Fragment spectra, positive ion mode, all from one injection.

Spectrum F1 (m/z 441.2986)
69.070: 10000 = C5H9+ / 81.070: 5513 = C6H9+ / 83.086: 4504 = C6H11+ / 95.086: 3862 = C7H11+ / 424.304: 3799 / 395.295: 3474 = C27H39O2+ loss of CH2O2 / 109.101: 3391 = C8H13+ / 57.070: 2981 = C4H9+ / 107.086: 2974 = C8H11+ / 185.093: 2927 / 121.101: 2554 = C9H13+ / 423.287: 2052 = C28H39O3+ loss of H2O / 93.070: 1353 = C7H9+ / 135.116: 1293 = C10H15+ / 163.147: 1278 = C12H19+ / 67.055: 1240 = C5H7+ / 109.065: 1173 = C7H9O+ / 253.159: 1111 = C18H21O+ loss of C10H20O3 / 133.101: 1041 = C10H13+ / 281.154: 1028 = C19H21O2+ loss of C9H20O2 / 137.060: 976 = C8H9O2+ / 377.284: 925 = C27H37O+ loss of CH2O2 + H2O / 111.081: 829 = C7H11O+ / 175.148: 795 = C13H19+ / 143.086: 783 = C11H11+ / 97.101: 773 = C7H13+ / 311.198: 761 / 191.107: 736 = C12H15O2+ / 179.142: 711 = C12H19O+ / 213.126: 700 / 235.147: 680 = C18H19+ / 225.128: 670 = C16H17O+ / 185.132: 665 = C14H17+ / 347.313: 665 / 114.091: 650 / 195.119: 646
Identity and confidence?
Ion formula C28H41O4+; adduct and structure open. A better scan would help confirm this. Elutes at 9.7 min.

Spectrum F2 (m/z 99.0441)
69.034: 10000 = C4H5O+ loss of CH2O / 99.044: 4739 = precursor / 81.070: 2673 / 71.050: 1842 = C4H7O+ loss of CO / 83.086: 1445 / 58.066: 828 / 83.013: 682 = C4H3O2+ loss of CH4 / 55.055: 627 = C4H7+ loss of CO2 / 79.055: 569 / 72.045: 555 / 58.029: 432 / 81.034: 414 = C5H5O+ loss of H2O
Annotation?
Tentative composition C5H7O2+. Elutes at 9.7 min.

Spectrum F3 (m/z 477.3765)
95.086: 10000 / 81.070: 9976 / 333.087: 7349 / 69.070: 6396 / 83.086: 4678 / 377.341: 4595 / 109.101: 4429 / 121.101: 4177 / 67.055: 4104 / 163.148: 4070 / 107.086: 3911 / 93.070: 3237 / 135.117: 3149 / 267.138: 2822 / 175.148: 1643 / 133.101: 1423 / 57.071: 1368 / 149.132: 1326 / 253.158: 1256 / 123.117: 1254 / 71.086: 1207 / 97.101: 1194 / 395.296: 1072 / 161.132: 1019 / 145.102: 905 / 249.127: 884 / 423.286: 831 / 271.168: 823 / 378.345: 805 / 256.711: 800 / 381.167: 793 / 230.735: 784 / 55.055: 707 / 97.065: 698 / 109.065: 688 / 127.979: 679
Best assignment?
Small ions: 163.148 C12H19+, 161.132 C12H17+, 149.132 C11H17+, 145.102 C11H13+, 135.117 C10H15+, 133.101 C10H13+, 123.117 C9H15+, 121.101 C9H13+, 109.101 C8H13+, 109.065 C7H9O+, 107.086 C8H11+, 97.101 C7H13+, 97.065 C6H9O+, 95.086 C7H11+, 93.070 C7H9+, 83.086 C6H11+, 81.070 C6H9+, 71.086 C5H11+, 69.070 C5H9+, 67.055 C5H7+, 57.071 C4H9+, 55.055 C4H7+. Elutes at 9.7 min.

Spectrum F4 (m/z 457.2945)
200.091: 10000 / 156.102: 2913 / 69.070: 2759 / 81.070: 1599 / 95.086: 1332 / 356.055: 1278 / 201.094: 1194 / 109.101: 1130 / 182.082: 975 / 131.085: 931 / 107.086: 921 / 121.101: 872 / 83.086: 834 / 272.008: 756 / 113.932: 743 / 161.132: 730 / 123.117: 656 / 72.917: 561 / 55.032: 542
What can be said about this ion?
Small ions: 161.132 C12H17+, 156.102 C8H14NO2+, 131.085 C10H11+, 123.117 C9H15+, 121.101 C9H13+, 109.101 C8H13+, 107.086 C8H11+, 95.086 C7H11+, 83.086 C6H11+, 81.070 C6H9+, 69.070 C5H9+. Elutes at 9.7 min.

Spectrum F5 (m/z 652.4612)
72.081: 10000 = C4H10N+ / 86.097: 3369 = C5H12N+ / 379.293: 3367 / 280.227: 2998 = C17H30NO2+ / 351.299: 2283 / 126.091: 1898 = C7H12NO+ / 298.238: 1798 = C17H32NO3+ / 157.133: 909 = C8H17N2O+ / 161.092: 743 = C6H13N2O3+ / 185.165: 557 = C10H21N2O+ / 300.880: 415 / 113.933: 410
What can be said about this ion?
[M+H]+ of C34H61N5O7; a weak lead is emericellamide B, CCCCCCC(C)CC(C)C1OC(=O)C(C)NC(=O)C(C)NC(=O)C(CC(C)C)NC(=O)C(C(C)C)NC(=O)CNC(=O)C1C or something close to it. Elutes at 9.8 min.
Candidates for C34H61N5O7 [M+H]+, with the chance of each: emericellamide B, CCCCCCC(C)CC(C)C1OC(=O)C(C)NC(=O)C(C)NC(=O)C(CC(C)C)NC(=O)C(C(C)C)NC(=O)CNC(=O)C1C: 34%; other: 66%

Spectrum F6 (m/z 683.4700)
109.101: 10000 = C8H13+ / 95.086: 8042 = C7H11+ / 81.070: 7563 = C6H9+ / 203.179: 5898 = C15H23+ / 147.116: 5220 = C11H15+ / 121.101: 5215 = C9H13+ / 107.086: 5146 = C8H11+ / 135.117: 4492 = C10H15+ / 93.070: 3735 = C7H9+ / 149.132: 3672 = C11H17+ / 123.117: 3606 = C9H15+ / 161.132: 3340 = C12H17+ / 133.101: 3013 = C10H13+ / 119.086: 2930 = C9H11+ / 69.070: 2783 = C5H9+ / 105.070: 2673 = C8H9+ / 201.163: 2457 = C15H21+ / 67.055: 1832 = C5H7+ / 159.116: 1818 = C12H15+ / 189.163: 1691 = C14H21+ / 137.132: 1637 = C10H17+ / 145.101: 1602 = C11H13+ / 217.195: 1475 = C16H25+ / 215.179: 1456 = C16H23+ / 175.148: 1449 = C13H19+ / 173.132: 1359 = C13H17+ / 187.147: 1255 = C14H19+ / 163.148: 1249 = C12H19+ / 79.055: 1125 = C6H7+ / 191.179: 958 = C14H23+ / 83.086: 837 = C6H11+ / 177.164: 759 = C13H21+ / 97.101: 739 = C7H13+ / 227.179: 738 = C17H23+ / 91.055: 701 = C7H7+ / 213.164: 674 = C16H21+
Annotation?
Tentative composition C38H67O10+. This ion alone may not settle the call. Elutes at 10.0 min.

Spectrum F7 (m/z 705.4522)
645.431: 10000 = C36H62NaO8+ loss of C2H4O2 / 705.455: 6807 = precursor / 483.378: 4114 / 203.053: 1225 = C6H12NaO6+ / 646.430: 1024 / 282.775: 781 / 411.053: 732 / 81.070: 636 = C6H9+ / 104.976: 612 / 58.915: 509
Which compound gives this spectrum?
Likely formula C38H66O10 ([M+Na]+, ion C38H66NaO10+). This ion alone may not settle the call. Elutes at 10.0 min.

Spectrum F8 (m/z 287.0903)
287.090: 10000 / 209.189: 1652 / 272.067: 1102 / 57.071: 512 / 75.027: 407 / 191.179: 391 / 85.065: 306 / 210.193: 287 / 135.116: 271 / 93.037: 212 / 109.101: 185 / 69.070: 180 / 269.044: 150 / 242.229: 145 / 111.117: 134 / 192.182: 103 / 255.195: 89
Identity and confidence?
Small ions: 135.116 C10H15+, 109.101 C8H13+, 85.065 C5H9O+, 69.070 C5H9+, 57.071 C4H9+. Elutes at 10.0 min.

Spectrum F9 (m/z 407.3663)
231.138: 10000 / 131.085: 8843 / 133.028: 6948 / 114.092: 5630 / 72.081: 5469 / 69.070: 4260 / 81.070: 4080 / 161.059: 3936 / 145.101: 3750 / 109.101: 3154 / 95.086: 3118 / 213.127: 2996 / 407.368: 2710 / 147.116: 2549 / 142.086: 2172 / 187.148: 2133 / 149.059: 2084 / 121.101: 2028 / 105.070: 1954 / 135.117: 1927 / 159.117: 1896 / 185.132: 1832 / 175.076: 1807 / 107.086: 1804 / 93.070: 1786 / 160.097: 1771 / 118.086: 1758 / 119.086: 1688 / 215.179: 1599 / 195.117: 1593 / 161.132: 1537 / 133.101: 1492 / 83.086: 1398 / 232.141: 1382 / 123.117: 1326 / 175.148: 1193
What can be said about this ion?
Small ions: 161.132 C12H17+, 160.097 C7H14NO3+, 159.117 C12H15+, 147.116 C11H15+, 145.101 C11H13+, 135.117 C10H15+, 133.101 C10H13+, 131.085 C10H11+, 123.117 C9H15+, 121.101 C9H13+, 119.086 C9H11+, 118.086 C5H12NO2+, 114.092 C6H12NO+, 109.101 C8H13+, 107.086 C8H11+, 105.070 C8H9+, 95.086 C7H11+, 93.070 C7H9+, 83.086 C6H11+, 81.070 C6H9+, 72.081 C4H10N+, 69.070 C5H9+. Elutes at 10.0 min.

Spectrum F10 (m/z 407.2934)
231.137: 10000 = C15H19O2+ loss of C13H20 / 131.085: 9976 = C10H11+ / 133.028: 6323 = C8H5O2+ / 114.091: 6040 / 69.070: 5190 = C5H9+ / 72.081: 5078 / 95.086: 4133 = C7H11+ / 109.101: 3657 = C8H13+ / 81.070: 3237 = C6H9+ / 161.059: 3184 = C10H9O2+ / 145.101: 3159 = C11H13+ / 187.148: 2942 = C14H19+ / 213.127: 2827 = C15H17O+ loss of C13H22O / 105.070: 2739 = C8H9+ / 119.086: 2556 = C9H11+ / 107.086: 2393 = C8H11+ / 93.070: 2246 = C7H9+ / 149.060: 2234 = C9H9O2+ / 83.086: 2129 = C6H11+ / 265.159: 2031 = C19H21O+ loss of C9H18O / 407.296: 1901 = precursor / 121.101: 1785 = C9H13+ / 160.097: 1752 / 135.117: 1744 = C10H15+ / 118.086: 1727 / 195.117: 1694 = C15H15+ / 123.117: 1661 = C9H15+ / 161.133: 1605 = C12H17+ / 147.117: 1593 = C11H15+ / 149.132: 1542 = C11H17+ / 175.075: 1460 = C11H11O2+ / 173.133: 1417 = C13H17+ / 142.086: 1399 / 133.101: 1283 = C10H13+ / 199.148: 920 = C15H19+ / 159.116: 920 = C12H15+
Best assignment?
Tentative composition C28H39O2+. This ion alone may not settle the call. Elutes at 10.0 min.

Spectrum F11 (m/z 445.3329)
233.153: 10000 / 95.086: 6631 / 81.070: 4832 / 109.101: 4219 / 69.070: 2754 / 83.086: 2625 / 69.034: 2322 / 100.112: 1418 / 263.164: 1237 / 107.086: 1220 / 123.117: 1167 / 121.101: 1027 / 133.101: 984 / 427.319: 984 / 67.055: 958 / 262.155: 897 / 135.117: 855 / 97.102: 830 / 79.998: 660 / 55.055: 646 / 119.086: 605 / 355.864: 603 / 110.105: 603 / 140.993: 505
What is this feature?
Small ions: 135.117 C10H15+, 133.101 C10H13+, 123.117 C9H15+, 121.101 C9H13+, 119.086 C9H11+, 109.101 C8H13+, 107.086 C8H11+, 100.112 C6H14N+, 97.102 C7H13+, 95.086 C7H11+, 83.086 C6H11+, 81.070 C6H9+, 69.070 C5H9+, 69.034 C4H5O+, 67.055 C5H7+, 55.055 C4H7+. Elutes at 10.0 min.

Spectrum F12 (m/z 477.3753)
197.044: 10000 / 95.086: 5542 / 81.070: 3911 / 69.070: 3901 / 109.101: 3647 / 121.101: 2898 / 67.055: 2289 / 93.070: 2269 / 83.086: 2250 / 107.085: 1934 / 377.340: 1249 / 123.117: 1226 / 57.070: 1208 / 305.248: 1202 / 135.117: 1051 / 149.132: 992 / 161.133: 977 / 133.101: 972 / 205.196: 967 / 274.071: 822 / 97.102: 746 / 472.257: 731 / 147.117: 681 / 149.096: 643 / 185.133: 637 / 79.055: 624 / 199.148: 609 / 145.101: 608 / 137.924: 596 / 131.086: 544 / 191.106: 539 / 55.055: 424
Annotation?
Small ions: 161.133 C12H17+, 149.132 C11H17+, 149.096 C10H13O+, 147.117 C11H15+, 145.101 C11H13+, 135.117 C10H15+, 133.101 C10H13+, 131.086 C10H11+, 123.117 C9H15+, 121.101 C9H13+, 109.101 C8H13+, 107.085 C8H11+, 97.102 C7H13+, 95.086 C7H11+, 93.070 C7H9+, 83.086 C6H11+, 81.070 C6H9+, 79.055 C6H7+, 69.070 C5H9+, 67.055 C5H7+, 57.070 C4H9+. Elutes at 10.1 min.

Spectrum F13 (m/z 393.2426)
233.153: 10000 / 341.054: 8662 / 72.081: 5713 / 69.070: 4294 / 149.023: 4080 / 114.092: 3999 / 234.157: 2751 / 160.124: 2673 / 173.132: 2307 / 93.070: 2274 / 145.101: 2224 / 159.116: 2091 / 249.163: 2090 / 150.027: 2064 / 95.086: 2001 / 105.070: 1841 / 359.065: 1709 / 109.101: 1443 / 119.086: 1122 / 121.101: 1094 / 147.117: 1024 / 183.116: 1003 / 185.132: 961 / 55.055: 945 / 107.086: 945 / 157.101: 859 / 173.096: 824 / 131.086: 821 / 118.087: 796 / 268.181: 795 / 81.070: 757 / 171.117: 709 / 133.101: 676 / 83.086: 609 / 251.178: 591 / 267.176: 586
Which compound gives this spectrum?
Small ions: 173.132 C13H17+, 171.117 C13H15+, 159.116 C12H15+, 157.101 C12H13+, 147.117 C11H15+, 145.101 C11H13+, 133.101 C10H13+, 131.086 C10H11+, 121.101 C9H13+, 119.086 C9H11+, 118.087 C5H12NO2+, 114.092 C6H12NO+, 109.101 C8H13+, 107.086 C8H11+, 105.070 C8H9+, 95.086 C7H11+, 93.070 C7H9+, 83.086 C6H11+, 81.070 C6H9+, 72.081 C4H10N+, 69.070 C5H9+, 55.055 C4H7+. Elutes at 10.2 min.

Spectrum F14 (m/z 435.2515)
339.157: 10000 / 231.137: 8345 = C15H19O2+ / 137.096: 8115 = C9H13O+ / 145.101: 6597 = C11H13+ / 145.064: 6450 = C10H9O+ / 111.080: 6064 = C7H11O+ / 123.080: 6060 = C8H11O+ / 173.096: 6055 = C12H13O+ / 95.086: 5889 = C7H11+ / 175.111: 5381 = C12H15O+ / 195.116: 5103 = C15H15+ / 159.116: 5078 = C12H15+ / 121.101: 5063 = C9H13+ / 143.085: 4519 = C11H11+ / 161.132: 4512 = C12H17+ / 171.116: 4480 = C13H15+ / 149.096: 4387 = C10H13O+ / 363.195: 4382 = C24H27O3+ loss of C4H8O / 157.101: 4360 = C12H13+ / 209.132: 4302 = C16H17+ / 133.101: 4292 = C10H13+ / 107.086: 4189 = C8H11+ / 435.252: 4077 = precursor / 171.080: 3926 = C12H11O+ / 187.111: 3918 = C13H15O+ / 119.085: 3894 = C9H11+ / 147.116: 3838 = C11H15+ / 161.096: 3772 = C11H13O+ / 163.112: 3655 = C11H15O+ / 417.242: 3564 = C28H33O3+ loss of H2O / 121.065: 3350 = C8H9O+ / 189.127: 3301 = C13H17O+ / 159.080: 3279 = C11H11O+ / 181.100: 3198 = C14H13+ / 183.117: 3064 = C14H15+ / 199.111: 3008 = C14H15O+
Annotation?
Ion formula C28H35O4+; adduct and structure open. Elutes at 10.2 min.

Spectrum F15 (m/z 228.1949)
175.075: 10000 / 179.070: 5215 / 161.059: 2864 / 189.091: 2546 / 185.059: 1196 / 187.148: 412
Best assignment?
Tentative composition C13H26NO2+. Some main peaks are unassigned, so the spectrum may be mixed. Elutes at 10.2 min.

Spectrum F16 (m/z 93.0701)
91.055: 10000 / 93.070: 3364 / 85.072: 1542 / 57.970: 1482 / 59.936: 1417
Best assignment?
Ion formula C7H9+; adduct and structure open. May be an in-source fragment. Elutes at 10.2 min.

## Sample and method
Organisms in the study include: Bacteria, Fungi
Instrument: Q Exactive Plus
Sample: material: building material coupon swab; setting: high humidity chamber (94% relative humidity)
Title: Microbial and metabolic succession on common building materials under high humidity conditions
Tags: metabolomics, built environment
